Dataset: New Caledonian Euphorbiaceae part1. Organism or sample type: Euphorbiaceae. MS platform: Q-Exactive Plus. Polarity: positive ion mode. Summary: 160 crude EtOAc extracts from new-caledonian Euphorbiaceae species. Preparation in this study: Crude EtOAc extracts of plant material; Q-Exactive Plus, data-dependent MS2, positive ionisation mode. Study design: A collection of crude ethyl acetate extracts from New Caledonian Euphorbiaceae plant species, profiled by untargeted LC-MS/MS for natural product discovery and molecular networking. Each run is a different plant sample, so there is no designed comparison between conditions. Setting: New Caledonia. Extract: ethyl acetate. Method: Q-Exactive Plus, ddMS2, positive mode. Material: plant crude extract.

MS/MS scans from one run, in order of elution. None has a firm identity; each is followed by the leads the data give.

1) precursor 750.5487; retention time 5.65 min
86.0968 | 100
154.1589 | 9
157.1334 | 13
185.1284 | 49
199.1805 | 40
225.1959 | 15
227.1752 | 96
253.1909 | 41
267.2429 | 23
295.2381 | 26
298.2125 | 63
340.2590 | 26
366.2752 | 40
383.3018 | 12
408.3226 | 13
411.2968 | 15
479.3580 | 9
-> Small ions: 157.1334 C8H17N2O+, 154.1589 C10H20N+, 86.0968 C5H12N+.

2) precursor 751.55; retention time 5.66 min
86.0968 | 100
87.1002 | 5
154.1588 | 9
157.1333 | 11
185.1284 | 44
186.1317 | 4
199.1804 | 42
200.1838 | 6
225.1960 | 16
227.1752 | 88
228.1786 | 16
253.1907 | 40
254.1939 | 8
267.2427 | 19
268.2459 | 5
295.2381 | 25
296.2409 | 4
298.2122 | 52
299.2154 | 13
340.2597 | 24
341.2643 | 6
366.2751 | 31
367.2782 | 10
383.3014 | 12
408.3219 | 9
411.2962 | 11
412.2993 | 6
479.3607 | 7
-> C39H72N7O7+; most likely C39H71N7O7 as [M+H]+. No structure assigned. What was isolated is the M+1 isotope of that ion. Estimated probability 0.75.

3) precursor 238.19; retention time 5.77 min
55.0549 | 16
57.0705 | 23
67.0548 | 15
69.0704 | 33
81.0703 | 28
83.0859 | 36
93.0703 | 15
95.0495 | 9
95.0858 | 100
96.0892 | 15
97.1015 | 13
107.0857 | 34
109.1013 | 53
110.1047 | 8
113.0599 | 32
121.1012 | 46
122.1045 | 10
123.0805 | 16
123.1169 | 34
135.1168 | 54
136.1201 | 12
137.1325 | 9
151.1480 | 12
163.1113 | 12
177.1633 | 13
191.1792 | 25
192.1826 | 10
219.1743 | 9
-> Small ions: 151.1480 C11H19+, 137.1325 C10H17+, 135.1168 C10H15+, 123.1169 C9H15+, 123.0805 C8H11O+, 109.1013 C8H13+, 107.0857 C8H11+, 97.1015 C7H13+, 95.0858 C7H11+, 95.0495 C6H7O+, 93.0703 C7H9+, 83.0859 C6H11+, 81.0703 C6H9+, 69.0704 C5H9+, 67.0548 C5H7+.

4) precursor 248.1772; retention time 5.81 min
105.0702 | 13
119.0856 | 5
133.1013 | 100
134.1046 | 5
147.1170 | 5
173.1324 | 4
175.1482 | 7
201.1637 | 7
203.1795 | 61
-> Small ions: 133.1013 C10H13+, 105.0702 C8H9+.

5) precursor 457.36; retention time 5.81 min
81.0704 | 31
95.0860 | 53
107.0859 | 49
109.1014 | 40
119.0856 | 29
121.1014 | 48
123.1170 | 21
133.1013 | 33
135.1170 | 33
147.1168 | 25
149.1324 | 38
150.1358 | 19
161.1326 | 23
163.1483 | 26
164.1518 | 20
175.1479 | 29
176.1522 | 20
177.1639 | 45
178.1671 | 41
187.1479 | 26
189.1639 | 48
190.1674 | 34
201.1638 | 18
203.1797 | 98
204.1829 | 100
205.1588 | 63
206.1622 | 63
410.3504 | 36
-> Small ions: 163.1483 C12H19+, 161.1326 C12H17+, 149.1324 C11H17+, 147.1168 C11H15+, 135.1170 C10H15+, 133.1013 C10H13+, 123.1170 C9H15+, 119.0856 C9H11+, 109.1014 C8H13+, 107.0859 C8H11+, 95.0860 C7H11+, 81.0704 C6H9+.

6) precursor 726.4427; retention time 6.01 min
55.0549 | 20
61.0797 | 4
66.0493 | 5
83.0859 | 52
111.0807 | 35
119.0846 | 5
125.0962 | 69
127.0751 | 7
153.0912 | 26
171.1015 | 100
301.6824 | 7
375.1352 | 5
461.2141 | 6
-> Small ions: 171.1015 C9H15O3+, 153.0912 C9H13O2+, 127.0751 C7H11O2+, 125.0962 C8H13O+, 111.0807 C7H11O+, 83.0859 C6H11+, 55.0549 C4H7+.

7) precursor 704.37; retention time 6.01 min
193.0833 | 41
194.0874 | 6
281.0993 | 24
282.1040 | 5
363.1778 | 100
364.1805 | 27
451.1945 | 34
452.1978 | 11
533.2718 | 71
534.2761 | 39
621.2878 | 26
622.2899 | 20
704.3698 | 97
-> C36H56NaO12+; most likely C36H56O12 as [M+Na]+. No structure assigned. What was isolated is the M+1 isotope of that ion. Estimated probability 0.83.

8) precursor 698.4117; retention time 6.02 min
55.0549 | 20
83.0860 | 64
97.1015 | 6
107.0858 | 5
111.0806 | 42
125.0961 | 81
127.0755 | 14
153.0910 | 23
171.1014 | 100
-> Small ions: 171.1014 C9H15O3+, 127.0755 C7H11O2+, 125.0961 C8H13O+, 111.0806 C7H11O+, 97.1015 C7H13+, 83.0860 C6H11+.

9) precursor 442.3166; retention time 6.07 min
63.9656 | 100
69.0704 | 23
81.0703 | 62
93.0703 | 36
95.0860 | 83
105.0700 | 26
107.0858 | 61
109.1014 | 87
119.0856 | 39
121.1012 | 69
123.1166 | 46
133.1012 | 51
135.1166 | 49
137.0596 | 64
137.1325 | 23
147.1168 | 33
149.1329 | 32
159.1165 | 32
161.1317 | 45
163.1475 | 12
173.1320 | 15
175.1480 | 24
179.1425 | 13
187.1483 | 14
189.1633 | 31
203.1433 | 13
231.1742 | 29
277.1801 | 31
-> Small ions: 159.1165 C12H15+, 149.1329 C11H17+, 147.1168 C11H15+, 137.1325 C10H17+, 135.1166 C10H15+, 133.1012 C10H13+, 123.1166 C9H15+, 119.0856 C9H11+, 109.1014 C8H13+, 107.0858 C8H11+, 105.0700 C8H9+, 95.0860 C7H11+, 93.0703 C7H9+, 81.0703 C6H9+, 69.0704 C5H9+.

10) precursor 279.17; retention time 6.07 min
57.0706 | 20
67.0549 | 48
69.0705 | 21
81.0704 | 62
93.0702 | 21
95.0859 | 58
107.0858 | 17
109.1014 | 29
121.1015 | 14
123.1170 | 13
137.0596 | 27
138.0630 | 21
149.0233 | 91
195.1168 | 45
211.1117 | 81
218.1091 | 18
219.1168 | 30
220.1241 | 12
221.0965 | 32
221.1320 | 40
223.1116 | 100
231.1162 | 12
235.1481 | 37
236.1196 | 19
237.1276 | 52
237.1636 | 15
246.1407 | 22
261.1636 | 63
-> Small ions: 123.1170 C9H15+, 109.1014 C8H13+, 107.0858 C8H11+, 95.0859 C7H11+, 93.0702 C7H9+, 81.0704 C6H9+, 69.0705 C5H9+, 67.0549 C5H7+.

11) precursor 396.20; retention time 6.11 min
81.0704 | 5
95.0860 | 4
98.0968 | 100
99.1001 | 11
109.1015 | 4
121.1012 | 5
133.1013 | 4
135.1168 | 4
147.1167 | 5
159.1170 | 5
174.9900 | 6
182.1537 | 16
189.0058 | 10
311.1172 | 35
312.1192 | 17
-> Small ions: 147.1167 C11H15+, 98.0968 C6H12N+.

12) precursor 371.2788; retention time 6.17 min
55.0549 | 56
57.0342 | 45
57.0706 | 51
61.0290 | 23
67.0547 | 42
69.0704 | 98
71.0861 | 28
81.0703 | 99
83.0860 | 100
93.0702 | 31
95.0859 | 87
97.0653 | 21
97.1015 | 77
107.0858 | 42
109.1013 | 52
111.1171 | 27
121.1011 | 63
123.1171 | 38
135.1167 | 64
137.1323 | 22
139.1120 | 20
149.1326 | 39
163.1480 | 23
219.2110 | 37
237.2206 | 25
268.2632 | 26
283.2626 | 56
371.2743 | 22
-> Small ions: 163.1480 C12H19+, 149.1326 C11H17+, 139.1120 C9H15O+, 137.1323 C10H17+, 135.1167 C10H15+, 123.1171 C9H15+, 111.1171 C8H15+, 109.1013 C8H13+, 107.0858 C8H11+, 97.1015 C7H13+, 97.0653 C6H9O+, 95.0859 C7H11+, 93.0702 C7H9+, 83.0860 C6H11+, 81.0703 C6H9+, 71.0861 C5H11+, 69.0704 C5H9+, 67.0547 C5H7+, 61.0290 C2H5O2+.

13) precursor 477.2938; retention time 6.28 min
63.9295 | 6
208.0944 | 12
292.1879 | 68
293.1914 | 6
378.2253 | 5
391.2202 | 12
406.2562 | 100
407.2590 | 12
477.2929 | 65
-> Unassigned.

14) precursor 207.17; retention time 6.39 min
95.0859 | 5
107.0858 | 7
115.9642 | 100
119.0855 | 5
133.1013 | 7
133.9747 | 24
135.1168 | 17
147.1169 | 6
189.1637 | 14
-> Unknown.

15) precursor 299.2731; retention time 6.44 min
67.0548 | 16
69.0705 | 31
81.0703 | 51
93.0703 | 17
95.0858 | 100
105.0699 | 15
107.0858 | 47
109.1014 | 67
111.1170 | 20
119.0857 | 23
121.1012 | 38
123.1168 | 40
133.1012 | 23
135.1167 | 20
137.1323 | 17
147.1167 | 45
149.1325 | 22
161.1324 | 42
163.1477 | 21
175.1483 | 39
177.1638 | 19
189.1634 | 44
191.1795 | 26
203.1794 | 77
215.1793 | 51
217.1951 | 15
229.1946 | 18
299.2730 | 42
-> Small ions: 161.1324 C12H17+, 149.1325 C11H17+, 147.1167 C11H15+, 137.1323 C10H17+, 135.1167 C10H15+, 133.1012 C10H13+, 123.1168 C9H15+, 119.0857 C9H11+, 111.1170 C8H15+, 109.1014 C8H13+, 107.0858 C8H11+, 105.0699 C8H9+, 95.0858 C7H11+, 93.0703 C7H9+, 81.0703 C6H9+, 69.0705 C5H9+, 67.0548 C5H7+.
